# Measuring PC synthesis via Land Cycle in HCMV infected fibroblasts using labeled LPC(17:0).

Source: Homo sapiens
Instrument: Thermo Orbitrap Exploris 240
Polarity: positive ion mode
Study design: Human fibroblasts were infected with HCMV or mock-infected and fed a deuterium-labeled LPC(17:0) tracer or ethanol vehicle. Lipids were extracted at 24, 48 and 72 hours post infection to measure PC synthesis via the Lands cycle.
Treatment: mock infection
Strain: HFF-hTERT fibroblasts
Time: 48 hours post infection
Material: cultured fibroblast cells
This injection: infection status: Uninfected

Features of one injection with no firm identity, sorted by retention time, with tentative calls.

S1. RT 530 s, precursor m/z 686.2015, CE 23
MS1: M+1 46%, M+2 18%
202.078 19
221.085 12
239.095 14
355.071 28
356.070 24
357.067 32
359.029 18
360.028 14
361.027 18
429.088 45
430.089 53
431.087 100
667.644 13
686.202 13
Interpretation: No confident match or formula.

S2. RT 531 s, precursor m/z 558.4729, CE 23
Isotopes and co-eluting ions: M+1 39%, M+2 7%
98.016 11
172.935 12
201.159 10
202.039 10
202.078 44
211.028 12
369.299 43 C22H41O4+
397.330 100 C24H45O4+
555.724 11
Interpretation: Ion C32H64NO6+, likely [M+NH4]+ of C32H60O6; structure open. Estimated probability 0.96.
Ranked candidates for C32H60O6 [M+NH4]+: 2,2-bis(octanoyloxymethyl)butyl decanoate, CCCCCCCCCC(=O)OCC(CC)(COC(=O)CCCCCCC)COC(=O)CCCCCCC (0.08) | something else (0.92)

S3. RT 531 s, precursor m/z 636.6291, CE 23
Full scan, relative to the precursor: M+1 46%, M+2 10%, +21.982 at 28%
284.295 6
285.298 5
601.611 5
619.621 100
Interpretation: The ion is C41H82NO3+.

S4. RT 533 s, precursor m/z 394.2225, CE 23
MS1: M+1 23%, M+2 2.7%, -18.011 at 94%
149.131 25
202.078 100 C16H10+•
209.118 40 C12H17O3+
274.136 34 C20H18O+•
275.759 28
Interpretation: Ion formula probably C21H32NO6+. This ion alone may not settle the call. Estimated probability 0.71.

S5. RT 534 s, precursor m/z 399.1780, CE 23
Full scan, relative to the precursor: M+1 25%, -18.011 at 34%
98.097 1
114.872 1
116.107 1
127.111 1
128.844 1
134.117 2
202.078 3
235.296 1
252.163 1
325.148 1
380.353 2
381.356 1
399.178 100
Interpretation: Not annotated.

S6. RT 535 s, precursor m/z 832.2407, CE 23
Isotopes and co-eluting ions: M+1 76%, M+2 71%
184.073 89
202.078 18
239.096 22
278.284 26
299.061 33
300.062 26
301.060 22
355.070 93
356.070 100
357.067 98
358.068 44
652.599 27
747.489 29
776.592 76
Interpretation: Likely siloxane background ion. This scan alone may not settle the call. Estimated probability 0.93.

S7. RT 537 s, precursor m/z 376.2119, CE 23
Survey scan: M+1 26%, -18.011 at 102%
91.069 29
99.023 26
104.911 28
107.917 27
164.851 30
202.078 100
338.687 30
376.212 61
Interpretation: Ion formula probably C21H30NO5+. This scan alone may not settle the call.

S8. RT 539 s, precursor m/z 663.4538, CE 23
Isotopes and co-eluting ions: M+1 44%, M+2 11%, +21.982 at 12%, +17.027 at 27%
202.078 5
380.352 10
381.355 8
495.265 24 C30H40O4P+
551.328 81 C34H48O4P+
607.390 100 C38H56O4P+
608.393 6
644.634 16
645.639 31
663.454 38 precursor
Interpretation: [M+H]+ of C42H63O4P; best candidate, uncertain: Tris(2,4-di-tert-butylphenyl)phosphate, CC(C)(C)c1ccc(OP(=O)(Oc2ccc(C(C)(C)C)cc2C(C)(C)C)Oc2ccc(C(C)(C)C)cc2C(C)(C)C)c(C(C)(C)C)c1. This scan alone may not settle the call. Estimated probability 0.55.
Ranked candidates for C42H63O4P [M+H]+: Tris(2,4-di-tert-butylphenyl)phosphate, CC(C)(C)c1ccc(OP(=O)(Oc2ccc(C(C)(C)C)cc2C(C)(C)C)Oc2ccc(C(C)(C)C)cc2C(C)(C)C)c(C(C)(C)C)c1 (0.55) | something else (0.45)
